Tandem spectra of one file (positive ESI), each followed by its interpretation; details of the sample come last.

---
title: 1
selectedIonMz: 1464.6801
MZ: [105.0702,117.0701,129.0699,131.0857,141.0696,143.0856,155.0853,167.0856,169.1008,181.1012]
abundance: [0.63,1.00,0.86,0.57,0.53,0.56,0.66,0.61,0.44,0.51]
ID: By mass alone: 169.1008 C13H13+, 155.0853 C12H11+, 143.0856 C11H11+, 141.0696 C11H9+, 131.0857 C10H11+, 129.0699 C10H9+, 117.0701 C9H9+, 105.0702 C8H9+. No confident formula. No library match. Observed at 469 s.

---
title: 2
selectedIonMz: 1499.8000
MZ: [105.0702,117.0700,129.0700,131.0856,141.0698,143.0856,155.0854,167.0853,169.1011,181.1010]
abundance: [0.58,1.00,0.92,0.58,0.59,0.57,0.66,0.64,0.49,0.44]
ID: By mass alone: 169.1011 C13H13+, 155.0854 C12H11+, 143.0856 C11H11+, 141.0698 C11H9+, 131.0856 C10H11+, 129.0700 C10H9+, 117.0700 C9H9+, 105.0702 C8H9+. No confident formula. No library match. Observed at 470 s.

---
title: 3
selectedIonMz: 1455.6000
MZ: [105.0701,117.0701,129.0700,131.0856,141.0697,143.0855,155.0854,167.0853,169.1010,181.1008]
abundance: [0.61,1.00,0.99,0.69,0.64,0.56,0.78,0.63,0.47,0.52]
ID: By mass alone: 169.1010 C13H13+, 155.0854 C12H11+, 143.0855 C11H11+, 141.0697 C11H9+, 131.0856 C10H11+, 129.0700 C10H9+, 117.0701 C9H9+, 105.0701 C8H9+. No confident formula. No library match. Observed at 471 s.

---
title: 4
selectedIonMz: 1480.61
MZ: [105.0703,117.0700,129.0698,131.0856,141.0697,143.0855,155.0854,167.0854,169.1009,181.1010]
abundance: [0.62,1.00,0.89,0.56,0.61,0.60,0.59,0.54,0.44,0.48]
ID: By mass alone: 169.1009 C13H13+, 155.0854 C12H11+, 143.0855 C11H11+, 141.0697 C11H9+, 131.0856 C10H11+, 129.0698 C10H9+, 117.0700 C9H9+, 105.0703 C8H9+. No confident formula. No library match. Observed at 469 s.

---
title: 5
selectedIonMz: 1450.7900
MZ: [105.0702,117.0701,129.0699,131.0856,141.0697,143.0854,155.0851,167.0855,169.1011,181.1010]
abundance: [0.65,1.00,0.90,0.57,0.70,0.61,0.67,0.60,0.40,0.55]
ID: By mass alone: 169.1011 C13H13+, 155.0851 C12H11+, 143.0854 C11H11+, 141.0697 C11H9+, 131.0856 C10H11+, 129.0699 C10H9+, 117.0701 C9H9+, 105.0702 C8H9+. No confident formula. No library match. Observed at 471 s.

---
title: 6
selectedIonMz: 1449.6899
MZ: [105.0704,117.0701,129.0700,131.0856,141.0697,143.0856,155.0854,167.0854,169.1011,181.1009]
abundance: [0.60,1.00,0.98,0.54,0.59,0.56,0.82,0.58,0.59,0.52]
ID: By mass alone: 169.1011 C13H13+, 155.0854 C12H11+, 143.0856 C11H11+, 141.0697 C11H9+, 131.0856 C10H11+, 129.0700 C10H9+, 117.0701 C9H9+, 105.0704 C8H9+. No confident formula. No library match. Observed at 464 s.

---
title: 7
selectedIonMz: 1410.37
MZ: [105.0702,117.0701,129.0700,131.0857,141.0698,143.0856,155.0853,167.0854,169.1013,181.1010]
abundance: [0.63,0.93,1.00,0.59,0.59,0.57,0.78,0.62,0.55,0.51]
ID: By mass alone: 169.1013 C13H13+, 155.0853 C12H11+, 143.0856 C11H11+, 141.0698 C11H9+, 131.0857 C10H11+, 129.0700 C10H9+, 117.0701 C9H9+, 105.0702 C8H9+. No confident formula. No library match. Observed at 467 s.

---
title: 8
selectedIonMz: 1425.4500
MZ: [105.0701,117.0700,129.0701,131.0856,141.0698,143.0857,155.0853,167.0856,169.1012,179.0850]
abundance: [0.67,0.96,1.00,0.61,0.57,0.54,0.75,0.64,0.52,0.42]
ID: By mass alone: 169.1012 C13H13+, 155.0853 C12H11+, 143.0857 C11H11+, 141.0698 C11H9+, 131.0856 C10H11+, 129.0701 C10H9+, 117.0700 C9H9+, 105.0701 C8H9+. No confident formula. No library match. Observed at 467 s.

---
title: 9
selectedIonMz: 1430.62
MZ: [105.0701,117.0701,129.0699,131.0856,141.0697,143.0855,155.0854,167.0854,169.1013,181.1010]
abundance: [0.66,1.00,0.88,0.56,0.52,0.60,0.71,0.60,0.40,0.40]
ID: By mass alone: 169.1013 C13H13+, 155.0854 C12H11+, 143.0855 C11H11+, 141.0697 C11H9+, 131.0856 C10H11+, 129.0699 C10H9+, 117.0701 C9H9+, 105.0701 C8H9+. No confident formula. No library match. Observed at 473 s.

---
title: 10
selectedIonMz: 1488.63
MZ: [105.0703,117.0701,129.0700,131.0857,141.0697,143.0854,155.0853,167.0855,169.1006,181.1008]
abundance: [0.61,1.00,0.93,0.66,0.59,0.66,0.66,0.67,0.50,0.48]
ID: By mass alone: 169.1006 C13H13+, 155.0853 C12H11+, 143.0854 C11H11+, 141.0697 C11H9+, 131.0857 C10H11+, 129.0700 C10H9+, 117.0701 C9H9+, 105.0703 C8H9+. No confident formula. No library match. Observed at 473 s.

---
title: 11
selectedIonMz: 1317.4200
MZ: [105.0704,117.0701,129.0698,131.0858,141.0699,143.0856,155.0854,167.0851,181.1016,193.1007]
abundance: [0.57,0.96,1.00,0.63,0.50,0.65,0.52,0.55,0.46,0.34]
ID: By mass alone: 155.0854 C12H11+, 143.0856 C11H11+, 141.0699 C11H9+, 131.0858 C10H11+, 129.0698 C10H9+, 117.0701 C9H9+, 105.0704 C8H9+. No confident formula. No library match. Observed at 467 s.

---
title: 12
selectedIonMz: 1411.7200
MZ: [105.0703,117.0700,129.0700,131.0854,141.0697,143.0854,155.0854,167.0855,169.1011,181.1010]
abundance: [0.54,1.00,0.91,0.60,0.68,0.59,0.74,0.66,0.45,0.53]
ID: By mass alone: 169.1011 C13H13+, 155.0854 C12H11+, 143.0854 C11H11+, 141.0697 C11H9+, 131.0854 C10H11+, 129.0700 C10H9+, 117.0700 C9H9+, 105.0703 C8H9+. No confident formula. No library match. Observed at 464 s.

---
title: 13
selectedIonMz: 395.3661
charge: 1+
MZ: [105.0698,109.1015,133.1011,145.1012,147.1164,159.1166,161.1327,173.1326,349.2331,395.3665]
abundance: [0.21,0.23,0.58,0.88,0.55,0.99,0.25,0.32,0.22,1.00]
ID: By mass alone: 173.1326 C13H17+, 161.1327 C12H17+, 159.1166 C12H15+, 147.1164 C11H15+, 145.1012 C11H13+, 133.1011 C10H13+, 109.1015 C8H13+, 105.0698 C8H9+. No confident formula. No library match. Observed at 623 s.

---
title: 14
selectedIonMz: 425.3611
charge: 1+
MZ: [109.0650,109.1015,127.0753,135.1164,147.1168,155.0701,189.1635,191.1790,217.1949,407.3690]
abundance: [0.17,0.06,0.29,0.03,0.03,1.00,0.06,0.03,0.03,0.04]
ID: By mass alone: 155.0701 C8H11O3+, 127.0753 C7H11O2+, 109.1015 C8H13+, 109.0650 C7H9O+. No confident formula. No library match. Observed at 499 s.

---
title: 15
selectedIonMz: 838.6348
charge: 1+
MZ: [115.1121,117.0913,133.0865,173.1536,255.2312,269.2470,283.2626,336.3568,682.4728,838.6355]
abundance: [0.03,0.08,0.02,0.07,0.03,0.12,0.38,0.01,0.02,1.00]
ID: By mass alone: 173.1536 C10H21O2+, 117.0913 C6H13O2+, 115.1121 C7H15O+. No confident formula. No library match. Observed at 530 s.

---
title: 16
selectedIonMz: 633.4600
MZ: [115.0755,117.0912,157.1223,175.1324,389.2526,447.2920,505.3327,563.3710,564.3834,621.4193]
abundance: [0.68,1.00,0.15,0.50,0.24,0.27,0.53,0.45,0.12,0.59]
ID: By mass alone: 157.1223 C9H17O2+, 117.0912 C6H13O2+, 115.0755 C6H11O2+. No confident formula. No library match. Observed at 628 s.

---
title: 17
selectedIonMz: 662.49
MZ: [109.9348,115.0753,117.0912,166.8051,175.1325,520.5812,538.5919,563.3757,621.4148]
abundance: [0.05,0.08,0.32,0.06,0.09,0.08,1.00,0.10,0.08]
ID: By mass alone: 117.0912 C6H13O2+, 115.0753 C6H11O2+. No confident formula. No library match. Observed at 681 s.

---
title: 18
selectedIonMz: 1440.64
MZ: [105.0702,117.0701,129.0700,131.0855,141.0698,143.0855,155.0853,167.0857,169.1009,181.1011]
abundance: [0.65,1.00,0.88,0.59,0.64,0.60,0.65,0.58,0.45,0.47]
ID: By mass alone: 169.1009 C13H13+, 155.0853 C12H11+, 143.0855 C11H11+, 141.0698 C11H9+, 131.0855 C10H11+, 129.0700 C10H9+, 117.0701 C9H9+, 105.0702 C8H9+. No confident formula. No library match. Observed at 468 s.

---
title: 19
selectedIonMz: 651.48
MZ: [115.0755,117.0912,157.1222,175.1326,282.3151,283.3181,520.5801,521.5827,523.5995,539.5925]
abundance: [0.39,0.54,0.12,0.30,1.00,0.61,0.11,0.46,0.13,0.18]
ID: By mass alone: 157.1222 C9H17O2+, 117.0912 C6H13O2+, 115.0755 C6H11O2+. No confident formula. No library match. Observed at 521 s.

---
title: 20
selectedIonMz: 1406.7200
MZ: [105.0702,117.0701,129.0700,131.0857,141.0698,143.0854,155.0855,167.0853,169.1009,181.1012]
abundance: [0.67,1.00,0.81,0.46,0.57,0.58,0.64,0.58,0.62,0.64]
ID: By mass alone: 169.1009 C13H13+, 155.0855 C12H11+, 143.0854 C11H11+, 141.0698 C11H9+, 131.0857 C10H11+, 129.0700 C10H9+, 117.0701 C9H9+, 105.0702 C8H9+. No confident formula. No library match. Observed at 464 s.

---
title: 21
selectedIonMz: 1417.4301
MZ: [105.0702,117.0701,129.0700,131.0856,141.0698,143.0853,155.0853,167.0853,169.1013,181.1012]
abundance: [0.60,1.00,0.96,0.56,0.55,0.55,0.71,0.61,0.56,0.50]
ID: By mass alone: 169.1013 C13H13+, 155.0853 C12H11+, 143.0853 C11H11+, 141.0698 C11H9+, 131.0856 C10H11+, 129.0700 C10H9+, 117.0701 C9H9+, 105.0702 C8H9+. No confident formula. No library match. Observed at 466 s.

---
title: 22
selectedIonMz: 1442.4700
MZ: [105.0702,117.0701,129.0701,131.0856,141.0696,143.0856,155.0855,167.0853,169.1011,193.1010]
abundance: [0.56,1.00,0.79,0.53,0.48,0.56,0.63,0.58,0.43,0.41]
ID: By mass alone: 169.1011 C13H13+, 155.0855 C12H11+, 143.0856 C11H11+, 141.0696 C11H9+, 131.0856 C10H11+, 129.0701 C10H9+, 117.0701 C9H9+, 105.0702 C8H9+. No confident formula. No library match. Observed at 466 s.

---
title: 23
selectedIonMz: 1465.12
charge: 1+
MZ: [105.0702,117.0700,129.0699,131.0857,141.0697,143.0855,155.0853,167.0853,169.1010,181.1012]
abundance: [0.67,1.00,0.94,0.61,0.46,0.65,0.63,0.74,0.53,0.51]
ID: By mass alone: 169.1010 C13H13+, 155.0853 C12H11+, 143.0855 C11H11+, 141.0697 C11H9+, 131.0857 C10H11+, 129.0699 C10H9+, 117.0700 C9H9+, 105.0702 C8H9+. No confident formula. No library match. Observed at 467 s.

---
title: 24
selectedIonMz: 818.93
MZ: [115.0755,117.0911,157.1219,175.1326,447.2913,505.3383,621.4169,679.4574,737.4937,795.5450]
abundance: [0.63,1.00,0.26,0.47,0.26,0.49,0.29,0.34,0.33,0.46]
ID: By mass alone: 117.0911 C6H13O2+, 115.0755 C6H11O2+. No confident formula. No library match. Observed at 606 s.

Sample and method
Listed for the study as a whole: Homo sapiens, Felis catus
Instrument: qExactive
Extract: 70% methanol swab extract
Method: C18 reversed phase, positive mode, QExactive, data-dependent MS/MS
Data set: Fermentation Festival Samples GNPS
Keywords: Fermentation
Accession: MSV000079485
